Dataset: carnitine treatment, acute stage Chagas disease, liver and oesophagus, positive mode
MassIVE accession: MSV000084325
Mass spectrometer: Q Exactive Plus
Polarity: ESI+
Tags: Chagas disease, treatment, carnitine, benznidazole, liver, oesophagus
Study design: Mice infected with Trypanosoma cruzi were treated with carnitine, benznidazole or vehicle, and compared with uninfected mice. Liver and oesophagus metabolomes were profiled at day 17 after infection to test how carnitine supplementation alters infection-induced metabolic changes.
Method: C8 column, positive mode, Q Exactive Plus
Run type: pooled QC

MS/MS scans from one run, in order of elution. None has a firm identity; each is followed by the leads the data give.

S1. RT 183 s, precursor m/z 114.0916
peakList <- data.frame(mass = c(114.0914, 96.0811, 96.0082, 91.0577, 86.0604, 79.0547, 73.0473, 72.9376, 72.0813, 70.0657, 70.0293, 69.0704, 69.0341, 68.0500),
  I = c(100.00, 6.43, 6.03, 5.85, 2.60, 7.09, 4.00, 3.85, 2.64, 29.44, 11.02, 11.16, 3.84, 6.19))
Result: Ion C6H12NO+, likely [M+H]+ of C6H11NO; structure open.
Fragment ions: m/z 68.0500 C4H6N+ | m/z 69.0341 C4H5O+ | m/z 69.0704 C5H9+ | m/z 70.0293 C3H4NO+ | m/z 70.0657 C4H8N+ | m/z 72.0813 C4H10N+ | m/z 79.0547 C6H7+ | m/z 86.0604 C4H8NO+ | m/z 96.0811 C6H10N+ | m/z 114.0914 C6H12NO+ precursor

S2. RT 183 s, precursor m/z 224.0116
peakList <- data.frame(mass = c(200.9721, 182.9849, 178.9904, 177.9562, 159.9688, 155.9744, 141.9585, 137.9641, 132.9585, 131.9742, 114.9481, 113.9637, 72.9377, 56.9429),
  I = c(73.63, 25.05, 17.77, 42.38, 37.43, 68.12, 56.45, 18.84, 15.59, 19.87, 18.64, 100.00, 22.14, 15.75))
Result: Reads as inorganic or metal-containing ion.

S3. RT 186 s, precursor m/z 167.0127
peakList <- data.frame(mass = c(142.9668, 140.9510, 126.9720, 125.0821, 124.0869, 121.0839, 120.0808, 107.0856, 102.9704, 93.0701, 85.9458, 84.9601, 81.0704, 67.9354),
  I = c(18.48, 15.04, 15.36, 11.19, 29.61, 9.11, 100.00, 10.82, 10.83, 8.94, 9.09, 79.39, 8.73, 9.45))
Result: Reads as inorganic or metal-containing ion.

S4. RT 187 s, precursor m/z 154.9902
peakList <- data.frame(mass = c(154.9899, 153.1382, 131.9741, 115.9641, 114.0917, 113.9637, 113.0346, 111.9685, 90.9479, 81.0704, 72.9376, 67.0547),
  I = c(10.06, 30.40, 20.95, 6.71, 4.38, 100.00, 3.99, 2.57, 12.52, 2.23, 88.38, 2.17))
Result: Reads as inorganic or metal-containing ion.

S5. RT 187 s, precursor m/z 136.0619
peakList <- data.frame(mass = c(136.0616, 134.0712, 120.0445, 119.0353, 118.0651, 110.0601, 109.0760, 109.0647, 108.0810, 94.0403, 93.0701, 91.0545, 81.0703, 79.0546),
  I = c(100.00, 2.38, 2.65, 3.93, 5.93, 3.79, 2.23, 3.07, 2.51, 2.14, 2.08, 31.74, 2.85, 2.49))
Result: Composition C5H6N5+; not identified further.

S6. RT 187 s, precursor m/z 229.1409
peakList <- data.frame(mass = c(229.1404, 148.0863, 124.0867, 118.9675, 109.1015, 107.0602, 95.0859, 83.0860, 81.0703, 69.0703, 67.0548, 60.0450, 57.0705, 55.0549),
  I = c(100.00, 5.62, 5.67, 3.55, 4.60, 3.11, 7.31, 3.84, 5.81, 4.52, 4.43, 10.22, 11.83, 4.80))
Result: Ion formula probably C10H22NaO4+. The call may need more than this one scan.
Fragment ions: m/z 55.0549 C4H7+ | m/z 57.0705 C4H9+ | m/z 67.0548 C5H7+ | m/z 69.0703 C5H9+ | m/z 81.0703 C6H9+ | m/z 83.0860 C6H11+ | m/z 95.0859 C7H11+ | m/z 109.1015 C8H13+ | m/z 229.1404 C10H22NaO4+ precursor

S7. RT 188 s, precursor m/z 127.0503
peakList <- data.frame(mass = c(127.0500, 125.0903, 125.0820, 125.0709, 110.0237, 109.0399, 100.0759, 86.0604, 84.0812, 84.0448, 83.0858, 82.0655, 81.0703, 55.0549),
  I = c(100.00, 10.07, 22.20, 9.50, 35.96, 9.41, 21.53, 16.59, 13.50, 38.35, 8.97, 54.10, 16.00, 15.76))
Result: Ion C5H7N2O2+, likely [M+H]+ of C5H6N2O2; structure open.

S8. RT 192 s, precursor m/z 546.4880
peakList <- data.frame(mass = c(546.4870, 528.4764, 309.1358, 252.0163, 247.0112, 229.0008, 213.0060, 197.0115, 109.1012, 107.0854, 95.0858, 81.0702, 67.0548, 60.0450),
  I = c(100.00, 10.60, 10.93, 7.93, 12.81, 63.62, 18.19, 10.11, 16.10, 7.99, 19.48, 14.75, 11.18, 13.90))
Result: Ion formula probably C35H64NO3+.

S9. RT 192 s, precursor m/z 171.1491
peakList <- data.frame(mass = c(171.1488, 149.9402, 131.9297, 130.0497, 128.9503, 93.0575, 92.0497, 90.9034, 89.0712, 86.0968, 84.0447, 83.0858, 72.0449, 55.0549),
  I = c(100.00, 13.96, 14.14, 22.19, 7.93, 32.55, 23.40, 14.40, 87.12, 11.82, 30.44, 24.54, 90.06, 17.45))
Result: Ion C9H19N2O+, likely [M+H]+ of C9H18N2O; structure open.
Chance of each structure for C9H18N2O [M+H]+: 3-Cyclohexyl-1,1-dimethylurea, CN(C)C(=O)NC1CCCCC1 0.35 | not listed 0.65
Fragment ions: m/z 55.0549 C4H7+ | m/z 72.0449 C3H6NO+ | m/z 83.0858 C6H11+ | m/z 84.0447 C4H6NO+ | m/z 86.0968 C5H12N+ | m/z 89.0712 C3H9N2O+ | m/z 92.0497 C6H6N+ | m/z 93.0575 C6H7N+• | m/z 171.1488 C9H19N2O+ precursor

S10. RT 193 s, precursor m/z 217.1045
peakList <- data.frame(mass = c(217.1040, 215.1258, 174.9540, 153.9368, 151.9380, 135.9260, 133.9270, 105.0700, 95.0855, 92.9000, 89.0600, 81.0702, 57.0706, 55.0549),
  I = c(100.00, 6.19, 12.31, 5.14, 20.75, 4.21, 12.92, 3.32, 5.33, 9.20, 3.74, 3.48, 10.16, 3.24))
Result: By mass alone: 105.0700 C8H9+, 89.0600 C4H9O2+, 81.0702 C6H9+, 57.0706 C4H9+, 55.0549 C4H7+.

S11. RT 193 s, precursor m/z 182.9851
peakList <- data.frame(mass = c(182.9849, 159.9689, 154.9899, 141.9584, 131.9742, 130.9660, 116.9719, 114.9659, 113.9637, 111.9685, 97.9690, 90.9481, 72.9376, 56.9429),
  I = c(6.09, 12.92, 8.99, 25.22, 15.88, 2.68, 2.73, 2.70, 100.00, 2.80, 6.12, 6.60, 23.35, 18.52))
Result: Reads as inorganic or metal-containing ion.

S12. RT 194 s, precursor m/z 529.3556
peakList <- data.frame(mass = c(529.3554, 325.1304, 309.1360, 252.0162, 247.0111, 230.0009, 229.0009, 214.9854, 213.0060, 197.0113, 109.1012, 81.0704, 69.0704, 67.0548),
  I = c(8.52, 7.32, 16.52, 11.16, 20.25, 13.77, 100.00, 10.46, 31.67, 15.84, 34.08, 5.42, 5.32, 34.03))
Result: By mass alone: 109.1012 C8H13+, 81.0704 C6H9+, 69.0704 C5H9+, 67.0548 C5H7+.

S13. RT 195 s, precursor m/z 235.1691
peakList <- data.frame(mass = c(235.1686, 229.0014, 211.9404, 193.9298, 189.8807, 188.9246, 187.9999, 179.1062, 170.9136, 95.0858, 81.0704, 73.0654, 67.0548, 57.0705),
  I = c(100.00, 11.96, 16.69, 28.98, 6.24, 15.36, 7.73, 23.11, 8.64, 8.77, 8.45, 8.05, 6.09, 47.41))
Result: Ion C15H23O2+, likely [M+H]+ of C15H22O2; structure open.
Chance of each structure for C15H22O2 [M+H]+: 3,5-Ditert-butyl-4-hydroxybenzaldehyde, CC(C)(C)c1cc(C=O)cc(C(C)(C)C)c1O 0.16 | 3,5-Di-tert-butylsalicylaldehyde, CC(C)(C)c1cc(C=O)c(O)c(C(C)(C)C)c1 0.13 | 3,5-Di-tert-butylbenzoic acid, CC(C)(C)c1cc(C(=O)O)cc(C(C)(C)C)c1 0.06 | not listed 0.65
Fragment ions: m/z 57.0705 C4H9+ | m/z 67.0548 C5H7+ | m/z 73.0654 C4H9O+ | m/z 81.0704 C6H9+ | m/z 95.0858 C7H11+ | m/z 179.1062 C11H15O2+ | m/z 235.1686 C15H23O2+ precursor

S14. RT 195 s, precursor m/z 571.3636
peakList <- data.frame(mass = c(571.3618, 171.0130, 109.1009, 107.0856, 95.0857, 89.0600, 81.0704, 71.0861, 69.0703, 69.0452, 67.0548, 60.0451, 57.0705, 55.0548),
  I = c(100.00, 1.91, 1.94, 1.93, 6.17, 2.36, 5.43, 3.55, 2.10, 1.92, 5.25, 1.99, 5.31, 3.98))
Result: By mass alone: 109.1009 C8H13+, 107.0856 C8H11+, 95.0857 C7H11+, 89.0600 C4H9O2+, 81.0704 C6H9+, 71.0861 C5H11+, 69.0703 C5H9+, 69.0452 C3H5N2+, 67.0548 C5H7+, 60.0451 C2H6NO+, 57.0705 C4H9+, 55.0548 C4H7+.

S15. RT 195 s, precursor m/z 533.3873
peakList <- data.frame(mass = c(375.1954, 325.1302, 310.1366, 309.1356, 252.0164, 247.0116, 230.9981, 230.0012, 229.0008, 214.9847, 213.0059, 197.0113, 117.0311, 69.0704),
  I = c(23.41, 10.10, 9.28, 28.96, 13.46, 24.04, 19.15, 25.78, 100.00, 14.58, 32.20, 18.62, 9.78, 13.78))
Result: By mass alone: 69.0704 C5H9+.

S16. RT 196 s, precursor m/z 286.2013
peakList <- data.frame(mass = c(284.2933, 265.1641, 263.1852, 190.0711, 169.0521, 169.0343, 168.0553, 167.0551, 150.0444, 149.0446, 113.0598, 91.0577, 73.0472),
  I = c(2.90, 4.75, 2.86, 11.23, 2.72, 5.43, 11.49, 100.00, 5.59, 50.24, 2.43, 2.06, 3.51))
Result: Reads as siloxane background ion.

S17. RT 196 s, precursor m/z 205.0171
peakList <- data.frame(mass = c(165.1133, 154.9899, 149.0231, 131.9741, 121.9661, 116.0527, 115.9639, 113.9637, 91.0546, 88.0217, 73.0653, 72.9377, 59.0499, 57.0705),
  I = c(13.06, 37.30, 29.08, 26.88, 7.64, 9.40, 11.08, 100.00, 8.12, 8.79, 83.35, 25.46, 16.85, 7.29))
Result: Probably not a sample metabolite as such: iron adduct ion, FeC7H9N4+.

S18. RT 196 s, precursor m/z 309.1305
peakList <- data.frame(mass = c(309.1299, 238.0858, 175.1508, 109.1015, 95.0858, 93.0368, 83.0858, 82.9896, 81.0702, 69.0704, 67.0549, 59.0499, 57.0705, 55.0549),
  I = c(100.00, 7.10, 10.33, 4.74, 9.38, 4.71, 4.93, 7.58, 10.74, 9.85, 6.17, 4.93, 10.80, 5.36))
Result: Ion formula probably C14H22NaO6+.
Fragment ions: m/z 55.0549 C4H7+ | m/z 57.0705 C4H9+ | m/z 59.0499 C3H7O+ | m/z 67.0549 C5H7+ | m/z 69.0704 C5H9+ | m/z 81.0702 C6H9+ | m/z 83.0858 C6H11+ | m/z 95.0858 C7H11+ | m/z 109.1015 C8H13+ | m/z 309.1299 C14H22NaO6+ precursor

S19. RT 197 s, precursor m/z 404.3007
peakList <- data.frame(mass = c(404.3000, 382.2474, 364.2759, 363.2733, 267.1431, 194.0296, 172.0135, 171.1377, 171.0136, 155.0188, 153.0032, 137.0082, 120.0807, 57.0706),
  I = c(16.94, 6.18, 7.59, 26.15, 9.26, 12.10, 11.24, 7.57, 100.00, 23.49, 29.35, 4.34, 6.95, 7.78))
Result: By mass alone: 120.0807 C8H10N+, 57.0706 C4H9+.

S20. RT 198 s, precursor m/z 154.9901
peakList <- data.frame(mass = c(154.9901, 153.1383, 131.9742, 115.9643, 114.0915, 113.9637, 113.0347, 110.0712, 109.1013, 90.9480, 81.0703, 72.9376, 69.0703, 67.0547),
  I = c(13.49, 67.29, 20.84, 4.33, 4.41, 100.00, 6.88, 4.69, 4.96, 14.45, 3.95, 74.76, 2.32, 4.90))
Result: Reads as inorganic or metal-containing ion. This scan alone may not settle the call.

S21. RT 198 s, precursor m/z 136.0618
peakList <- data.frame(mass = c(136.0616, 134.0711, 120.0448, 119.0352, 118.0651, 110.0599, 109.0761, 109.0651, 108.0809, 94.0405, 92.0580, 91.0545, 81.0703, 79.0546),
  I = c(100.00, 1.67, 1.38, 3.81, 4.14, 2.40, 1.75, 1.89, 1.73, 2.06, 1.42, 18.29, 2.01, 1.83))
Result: Ion formula probably C5H6N5+. This scan alone may not settle the call.

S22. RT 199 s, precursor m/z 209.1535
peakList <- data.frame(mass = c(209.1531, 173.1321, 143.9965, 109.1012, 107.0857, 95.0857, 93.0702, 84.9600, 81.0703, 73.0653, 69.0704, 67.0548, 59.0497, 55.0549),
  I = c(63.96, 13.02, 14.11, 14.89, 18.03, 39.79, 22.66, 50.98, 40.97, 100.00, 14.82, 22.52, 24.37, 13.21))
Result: Ion C13H21O2+, likely [M+H]+ of C13H20O2; structure open.
Fragment ions: m/z 55.0549 C4H7+ | m/z 59.0497 C3H7O+ | m/z 67.0548 C5H7+ | m/z 69.0704 C5H9+ | m/z 73.0653 C4H9O+ | m/z 81.0703 C6H9+ | m/z 93.0702 C7H9+ | m/z 95.0857 C7H11+ | m/z 107.0857 C8H11+ | m/z 109.1012 C8H13+ | m/z 173.1321 C13H17+ | m/z 209.1531 C13H21O2+ precursor

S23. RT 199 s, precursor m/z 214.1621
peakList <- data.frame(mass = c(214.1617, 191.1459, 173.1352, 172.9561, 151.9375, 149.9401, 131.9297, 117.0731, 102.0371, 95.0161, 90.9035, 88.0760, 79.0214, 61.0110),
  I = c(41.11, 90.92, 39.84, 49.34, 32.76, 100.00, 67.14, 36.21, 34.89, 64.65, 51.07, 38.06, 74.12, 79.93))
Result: Ion formula probably C12H24NS+. The call may need more than this one scan. Much of the strong signal is not assigned to this ion.

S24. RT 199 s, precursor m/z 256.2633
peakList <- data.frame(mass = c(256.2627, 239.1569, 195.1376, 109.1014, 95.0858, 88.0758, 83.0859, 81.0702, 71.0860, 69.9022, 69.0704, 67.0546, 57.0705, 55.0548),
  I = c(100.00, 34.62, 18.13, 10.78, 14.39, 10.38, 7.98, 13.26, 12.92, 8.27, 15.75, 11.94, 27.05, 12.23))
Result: Composition C16H34NO+; not identified further.
Fragment ions: m/z 55.0548 C4H7+ | m/z 57.0705 C4H9+ | m/z 67.0546 C5H7+ | m/z 69.0704 C5H9+ | m/z 71.0860 C5H11+ | m/z 81.0702 C6H9+ | m/z 83.0859 C6H11+ | m/z 88.0758 C4H10NO+ | m/z 95.0858 C7H11+ | m/z 109.1014 C8H13+ | m/z 256.2627 C16H34NO+ precursor

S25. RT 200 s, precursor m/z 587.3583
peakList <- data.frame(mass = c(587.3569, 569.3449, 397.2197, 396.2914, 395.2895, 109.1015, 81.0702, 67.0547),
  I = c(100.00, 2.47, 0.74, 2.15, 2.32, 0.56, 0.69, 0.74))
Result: By mass alone: 109.1015 C8H13+, 81.0702 C6H9+, 67.0547 C5H7+.

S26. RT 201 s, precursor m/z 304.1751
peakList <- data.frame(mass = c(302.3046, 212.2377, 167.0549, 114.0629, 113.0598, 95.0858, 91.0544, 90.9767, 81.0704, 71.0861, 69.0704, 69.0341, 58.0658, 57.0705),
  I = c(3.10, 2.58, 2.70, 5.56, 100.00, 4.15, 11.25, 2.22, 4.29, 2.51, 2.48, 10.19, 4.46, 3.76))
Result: [M+NH4]+ of C14H22O6, probably C=C(C)C(=O)OCCOCCOCCOC(=O)C(=C)C.
Chance of each structure for C14H22O6 [M+NH4]+: C=C(C)C(=O)OCCOCCOCCOC(=O)C(=C)C 0.74 | not listed 0.26
Fragment ions: m/z 69.0341 C4H5O+ (*C(=O)C(=C)C) | m/z 81.0704 C6H9+ | m/z 91.0544 C7H7+ | m/z 95.0858 C7H11+ | m/z 113.0598 C6H9O2+ (*CCOC(=O)C(=C)C)

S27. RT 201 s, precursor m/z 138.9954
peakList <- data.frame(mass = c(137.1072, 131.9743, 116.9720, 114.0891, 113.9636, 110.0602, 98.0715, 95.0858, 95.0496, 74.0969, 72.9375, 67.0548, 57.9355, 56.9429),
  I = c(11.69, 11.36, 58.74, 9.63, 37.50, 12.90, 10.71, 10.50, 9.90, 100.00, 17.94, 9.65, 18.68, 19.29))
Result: No annotation.

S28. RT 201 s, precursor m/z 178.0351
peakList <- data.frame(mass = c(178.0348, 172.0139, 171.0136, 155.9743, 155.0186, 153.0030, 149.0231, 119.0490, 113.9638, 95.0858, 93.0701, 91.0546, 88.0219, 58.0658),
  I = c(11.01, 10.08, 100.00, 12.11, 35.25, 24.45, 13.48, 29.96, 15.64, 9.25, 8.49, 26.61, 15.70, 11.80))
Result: No confident match or formula.

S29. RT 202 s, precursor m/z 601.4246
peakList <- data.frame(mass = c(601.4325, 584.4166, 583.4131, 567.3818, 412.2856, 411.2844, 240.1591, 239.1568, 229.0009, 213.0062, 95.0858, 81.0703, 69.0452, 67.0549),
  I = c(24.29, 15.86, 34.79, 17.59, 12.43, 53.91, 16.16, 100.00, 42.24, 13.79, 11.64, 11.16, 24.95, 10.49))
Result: Ion formula probably C40H57O4+. The call may need more than this one scan. Much of the strong signal is not assigned to this ion.
